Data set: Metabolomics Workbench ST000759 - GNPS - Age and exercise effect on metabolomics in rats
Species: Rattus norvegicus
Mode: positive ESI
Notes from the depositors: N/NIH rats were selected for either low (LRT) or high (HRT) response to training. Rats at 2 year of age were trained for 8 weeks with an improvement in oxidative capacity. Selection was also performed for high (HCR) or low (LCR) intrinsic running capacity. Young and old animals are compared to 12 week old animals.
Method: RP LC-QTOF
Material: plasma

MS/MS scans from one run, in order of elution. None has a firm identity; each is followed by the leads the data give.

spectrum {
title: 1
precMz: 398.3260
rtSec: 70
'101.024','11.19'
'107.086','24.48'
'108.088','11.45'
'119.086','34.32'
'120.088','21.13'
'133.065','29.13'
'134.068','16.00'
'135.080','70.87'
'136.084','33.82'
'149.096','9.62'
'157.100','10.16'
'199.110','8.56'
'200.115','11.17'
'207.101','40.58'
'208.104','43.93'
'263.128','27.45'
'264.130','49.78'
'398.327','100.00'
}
Ion formula probably C23H44NO4+.

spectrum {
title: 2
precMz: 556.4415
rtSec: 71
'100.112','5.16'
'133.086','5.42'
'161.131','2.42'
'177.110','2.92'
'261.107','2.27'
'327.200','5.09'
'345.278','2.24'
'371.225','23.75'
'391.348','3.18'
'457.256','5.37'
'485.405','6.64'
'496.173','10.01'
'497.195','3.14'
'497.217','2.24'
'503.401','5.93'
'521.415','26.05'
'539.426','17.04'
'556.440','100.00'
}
C28H62NO9+; most likely C28H58O9 as [M+NH4]+. No structure assigned.

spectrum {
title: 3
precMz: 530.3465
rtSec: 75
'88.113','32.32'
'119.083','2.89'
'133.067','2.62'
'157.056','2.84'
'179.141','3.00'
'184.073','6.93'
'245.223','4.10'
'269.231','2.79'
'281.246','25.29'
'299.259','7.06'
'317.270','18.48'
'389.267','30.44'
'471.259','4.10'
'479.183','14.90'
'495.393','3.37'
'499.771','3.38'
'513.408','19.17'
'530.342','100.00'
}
By mass alone: 88.113 C5H14N+. Formula: undetermined. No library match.

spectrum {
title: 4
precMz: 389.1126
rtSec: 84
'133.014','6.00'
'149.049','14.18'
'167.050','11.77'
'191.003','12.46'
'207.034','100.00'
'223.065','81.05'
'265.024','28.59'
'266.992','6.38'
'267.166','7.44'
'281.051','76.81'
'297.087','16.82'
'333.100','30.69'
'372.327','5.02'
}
Likely siloxane background ion.

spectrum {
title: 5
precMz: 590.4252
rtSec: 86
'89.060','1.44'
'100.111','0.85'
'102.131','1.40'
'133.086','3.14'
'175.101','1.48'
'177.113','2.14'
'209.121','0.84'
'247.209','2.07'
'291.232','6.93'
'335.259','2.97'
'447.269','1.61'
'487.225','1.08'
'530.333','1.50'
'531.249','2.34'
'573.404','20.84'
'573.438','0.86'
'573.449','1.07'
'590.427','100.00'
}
Tentatively CCCCCCCCCc1ccc(OCCOCCOCCOCCOCCOCCOCCOCCO)cc1 (C31H56O9, [M+NH4]+). This scan alone may not settle the call.
Chance of each structure for C31H56O9 [M+NH4]+: CCCCCCCCCc1ccc(OCCOCCOCCOCCOCCOCCOCCOCCO)cc1: 0.54; CCCCC(CCCC)c1ccc(OCCOCCOCCOCCOCCOCCOCCOCCO)cc1: 0.03; something else: 0.43
Fragment ions: m/z 291.232 C19H31O2+; m/z 573.404 C31H57O9+; m/z 590.427 C31H60NO9+ (precursor)

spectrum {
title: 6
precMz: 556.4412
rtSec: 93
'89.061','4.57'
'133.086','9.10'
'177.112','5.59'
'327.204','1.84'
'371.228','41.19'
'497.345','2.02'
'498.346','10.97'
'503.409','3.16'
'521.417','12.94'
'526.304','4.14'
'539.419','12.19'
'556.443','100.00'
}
Tentatively Octaethylene glycol monododecyl ether, CCCCCCCCCCCCOCCOCCOCCOCCOCCOCCOCCOCCO or a related isomer (C28H58O9, [M+NH4]+).
Chance of each structure for C28H58O9 [M+NH4]+: Octaethylene glycol monododecyl ether, CCCCCCCCCCCCOCCOCCOCCOCCOCCOCCOCCOCCO: 0.60; CCCCCCCCCCC(C)OCCOCCOCCOCCOCCOCCOCCOCCO (in silico): 0.03; something else: 0.37
Fragment ions: m/z 133.086 C6H13O3+; m/z 177.112 C8H17O4+; m/z 327.204 C14H31O8+; m/z 371.228 C16H35O9+; m/z 539.419 C28H59O9+; m/z 556.443 C28H62NO9+ (precursor)

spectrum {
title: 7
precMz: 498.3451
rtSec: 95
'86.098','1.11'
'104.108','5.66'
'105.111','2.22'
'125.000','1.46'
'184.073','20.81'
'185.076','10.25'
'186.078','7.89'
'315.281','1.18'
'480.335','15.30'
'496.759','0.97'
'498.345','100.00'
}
Ion formula probably C24H51NO7P+. What was isolated is the M+2 isotope of that ion.

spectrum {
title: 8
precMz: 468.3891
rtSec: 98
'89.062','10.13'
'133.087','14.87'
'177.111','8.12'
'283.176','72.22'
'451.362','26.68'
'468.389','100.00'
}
Tentatively Hexaethylene glycol monododecyl ether, CCCCCCCCCCCCOCCOCCOCCOCCOCCOCCO or a related isomer (C24H50O7, [M+NH4]+).
Chance of each structure for C24H50O7 [M+NH4]+: Hexaethylene glycol monododecyl ether, CCCCCCCCCCCCOCCOCCOCCOCCOCCOCCO: 0.27; CCCCCCCCCCC(C)OCCOCCOCCOCCOCCOCCO (in silico): 0.04; CCCCCCCC(CCCC)OCCOCCOCCOCCOCCOCCO: 0.03; something else: 0.66
Fragment ions: m/z 283.176 C12H27O7+; m/z 451.362 C24H51O7+; m/z 468.389 C24H54NO7+ (precursor)

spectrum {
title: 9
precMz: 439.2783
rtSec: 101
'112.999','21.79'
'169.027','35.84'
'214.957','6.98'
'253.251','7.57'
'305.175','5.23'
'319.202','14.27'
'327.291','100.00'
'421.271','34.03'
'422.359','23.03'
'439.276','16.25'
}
C21H44O7P+; most likely C21H43O7P as [M+H]+. No structure assigned.
Chance of each structure for C21H43O7P [M+H]+: CCCCCCCCCCCCCCCCC(=O)OCC(O)COP(=O)(O)OC (in silico): 0.17; something else: 0.83
Fragment ions: m/z 169.027 C4H10O5P+; m/z 327.291 C20H39O3+; m/z 421.271 C21H42O6P+

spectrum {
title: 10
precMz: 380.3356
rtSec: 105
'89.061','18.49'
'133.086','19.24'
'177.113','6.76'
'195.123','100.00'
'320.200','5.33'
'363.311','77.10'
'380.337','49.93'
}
Likely 3,6,9,12-Tetraoxatetracosan-1-ol, CCCCCCCCCCCCOCCOCCOCCOCCO or a close isomer (C20H42O5, [M+NH4]+).
Chance of each structure for C20H42O5 [M+NH4]+: 3,6,9,12-Tetraoxatetracosan-1-ol, CCCCCCCCCCCCOCCOCCOCCOCCO: 0.79; 2-[2-[2-[2-(3-methylundecoxy)ethoxy]ethoxy]ethoxy]ethanol, CCCCCCCCC(C)CCOCCOCCOCCOCCO: 0.04; something else: 0.17
Fragment ions: m/z 195.123 C8H19O5+; m/z 363.311 C20H43O5+; m/z 380.337 C20H46NO5+ (precursor)

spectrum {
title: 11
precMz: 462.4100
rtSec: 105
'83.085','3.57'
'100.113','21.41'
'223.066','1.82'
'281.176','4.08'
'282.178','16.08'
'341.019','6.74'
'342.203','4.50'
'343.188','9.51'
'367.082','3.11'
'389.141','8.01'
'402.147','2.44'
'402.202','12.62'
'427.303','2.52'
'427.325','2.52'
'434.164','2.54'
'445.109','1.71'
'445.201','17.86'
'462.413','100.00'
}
By mass alone: 100.113 C6H14N+, 83.085 C6H11+. Formula: undetermined. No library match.

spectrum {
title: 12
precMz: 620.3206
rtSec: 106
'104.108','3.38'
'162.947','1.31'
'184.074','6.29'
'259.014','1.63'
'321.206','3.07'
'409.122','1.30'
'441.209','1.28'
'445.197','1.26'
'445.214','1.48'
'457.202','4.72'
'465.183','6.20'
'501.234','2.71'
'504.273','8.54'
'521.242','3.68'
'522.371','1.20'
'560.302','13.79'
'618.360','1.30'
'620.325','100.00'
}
Precursor loses C2H4O2 to 560.302. By mass alone: 104.108 C5H14NO+. Commonly read as 104.108 (choline), though other structures fit. Formula: undetermined. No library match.

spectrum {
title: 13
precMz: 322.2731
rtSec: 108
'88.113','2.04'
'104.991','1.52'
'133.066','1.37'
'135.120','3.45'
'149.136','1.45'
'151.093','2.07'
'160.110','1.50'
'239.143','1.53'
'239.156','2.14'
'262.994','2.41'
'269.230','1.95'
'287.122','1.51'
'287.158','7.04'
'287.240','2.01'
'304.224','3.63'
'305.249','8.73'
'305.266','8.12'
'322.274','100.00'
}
Composition C20H36NO2+; not identified further.

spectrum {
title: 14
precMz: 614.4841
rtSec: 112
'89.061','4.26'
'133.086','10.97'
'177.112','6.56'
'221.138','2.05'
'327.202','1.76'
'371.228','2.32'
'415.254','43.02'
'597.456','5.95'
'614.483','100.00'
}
C31H68NO10+; most likely C31H64O10 as [M+NH4]+. No structure assigned.
Chance of each structure for C31H64O10 [M+NH4]+: CCCCCCCCCCCCCOCCOCCOCCOCCOCCOCCOCCOCCOCCO: 0.05; CCCCCCCC(CCCCC)OCCOCCOCCOCCOCCOCCOCCOCCOCCO: 0.05; CCCCCCCCCCCC(C)OCCOCCOCCOCCOCCOCCOCCOCCOCCO (in silico): 0.03; something else: 0.87
Fragment ions: m/z 89.061 C4H9O2+; m/z 133.086 C6H13O3+; m/z 177.112 C8H17O4+; m/z 221.138 C10H21O5+; m/z 327.202 C14H31O8+; m/z 371.228 C16H35O9+; m/z 415.254 C18H39O10+; m/z 597.456 C31H65O10+; m/z 614.483 C31H68NO10+ (precursor)

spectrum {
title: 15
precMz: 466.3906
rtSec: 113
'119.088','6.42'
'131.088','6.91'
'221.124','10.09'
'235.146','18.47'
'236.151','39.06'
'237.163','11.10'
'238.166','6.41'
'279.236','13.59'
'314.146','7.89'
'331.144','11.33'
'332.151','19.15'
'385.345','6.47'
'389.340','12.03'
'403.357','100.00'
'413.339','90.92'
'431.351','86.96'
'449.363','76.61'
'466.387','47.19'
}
Ion formula probably C28H52NO4+. This scan alone may not settle the call.
Chance of each structure for C28H48O4 [M+NH4]+: CC(C)CCCC(C)C1CCC2C(CC(=O)O)C(C3(C)CCC(O)CC3=O)CCC2(C)C1: 0.07; octacos-18-ene-2,3,10,16-tetrone, CCCCCCCCCC=CCC(=O)CCCCCC(=O)CCCCCCC(=O)C(C)=O: 0.04; something else: 0.89
Fragment ions: m/z 237.163 C18H21+; m/z 385.345 C27H45O+; m/z 389.340 C26H45O2+; m/z 403.357 C27H47O2+; m/z 431.351 C28H47O3+; m/z 449.363 C28H49O4+; m/z 466.387 C28H52NO4+ (precursor)

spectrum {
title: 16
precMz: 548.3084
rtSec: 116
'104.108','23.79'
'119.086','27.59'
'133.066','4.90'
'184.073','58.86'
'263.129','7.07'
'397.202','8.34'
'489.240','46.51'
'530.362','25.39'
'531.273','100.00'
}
By mass alone: 119.086 C9H11+, 104.108 C5H14NO+. Commonly read as 104.108 (choline), though other structures fit. Formula: undetermined. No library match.

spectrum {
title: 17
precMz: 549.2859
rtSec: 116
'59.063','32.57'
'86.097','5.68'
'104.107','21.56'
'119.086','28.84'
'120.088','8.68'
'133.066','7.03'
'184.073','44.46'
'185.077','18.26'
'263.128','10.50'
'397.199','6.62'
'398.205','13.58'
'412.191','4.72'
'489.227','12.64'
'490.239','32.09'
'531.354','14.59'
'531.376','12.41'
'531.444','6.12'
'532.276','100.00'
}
By mass alone: 119.086 C9H11+, 104.107 C5H14NO+, 86.097 C5H12N+. Commonly read as 104.107 (choline), though other structures fit. Formula: undetermined. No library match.

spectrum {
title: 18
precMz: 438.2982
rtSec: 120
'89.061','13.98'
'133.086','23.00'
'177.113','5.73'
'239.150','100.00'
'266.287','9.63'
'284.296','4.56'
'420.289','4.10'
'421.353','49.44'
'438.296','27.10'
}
Ion formula probably C21H45NO6P+.

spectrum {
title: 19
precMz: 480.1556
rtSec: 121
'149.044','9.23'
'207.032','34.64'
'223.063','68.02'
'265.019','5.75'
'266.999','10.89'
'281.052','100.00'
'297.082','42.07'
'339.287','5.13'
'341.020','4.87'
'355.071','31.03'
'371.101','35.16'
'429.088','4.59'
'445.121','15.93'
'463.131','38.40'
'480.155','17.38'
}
Precursor loses NH3 to 463.131, H2O + NH3 to 445.121. Formula: undetermined. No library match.

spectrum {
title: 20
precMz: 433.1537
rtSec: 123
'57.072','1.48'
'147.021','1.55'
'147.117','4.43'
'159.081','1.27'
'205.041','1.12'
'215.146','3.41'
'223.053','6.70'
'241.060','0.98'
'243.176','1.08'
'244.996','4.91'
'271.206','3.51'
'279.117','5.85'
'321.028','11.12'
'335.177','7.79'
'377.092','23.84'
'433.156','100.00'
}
Precursor loses C4H8 to 377.092, H3PO4 to 335.177. By mass alone: 147.117 C11H15+. Tentative formulas, best first: C24H27NaO4P+, score 0.10. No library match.

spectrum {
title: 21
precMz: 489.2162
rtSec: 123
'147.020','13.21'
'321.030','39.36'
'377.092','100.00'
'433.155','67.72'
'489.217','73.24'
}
Ion formula probably C23H39O7P2+. This ion alone may not settle the call.
Fragment ions: m/z 147.020 C5H8O3P+; m/z 321.030 C11H15O7P2+; m/z 377.092 C15H23O7P2+; m/z 433.155 C19H31O7P2+; m/z 489.217 C23H39O7P2+ (precursor)

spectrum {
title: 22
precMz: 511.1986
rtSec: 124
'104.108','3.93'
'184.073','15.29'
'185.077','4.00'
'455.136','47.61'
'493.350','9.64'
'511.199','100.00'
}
Precursor loses C4H8 to 455.136. By mass alone: 104.108 C5H14NO+. Formula: undetermined. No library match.

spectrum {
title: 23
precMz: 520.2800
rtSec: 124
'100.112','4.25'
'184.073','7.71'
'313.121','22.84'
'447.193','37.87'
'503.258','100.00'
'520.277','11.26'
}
Tentative formulas, best first: C28H43NO6P+, score 0.12. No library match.

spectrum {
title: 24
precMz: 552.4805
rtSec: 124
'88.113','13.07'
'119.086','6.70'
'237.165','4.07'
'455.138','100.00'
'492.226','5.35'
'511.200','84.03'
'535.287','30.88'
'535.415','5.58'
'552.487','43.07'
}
By mass alone: 119.086 C9H11+, 88.113 C5H14N+. Formula: undetermined. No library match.

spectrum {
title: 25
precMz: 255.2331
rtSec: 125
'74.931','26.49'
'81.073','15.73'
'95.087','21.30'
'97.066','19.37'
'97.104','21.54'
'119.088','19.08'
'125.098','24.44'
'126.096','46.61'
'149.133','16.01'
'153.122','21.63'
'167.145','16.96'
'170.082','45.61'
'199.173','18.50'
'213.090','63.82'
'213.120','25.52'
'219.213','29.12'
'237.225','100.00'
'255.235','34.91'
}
Ion formula probably C16H31O2+.
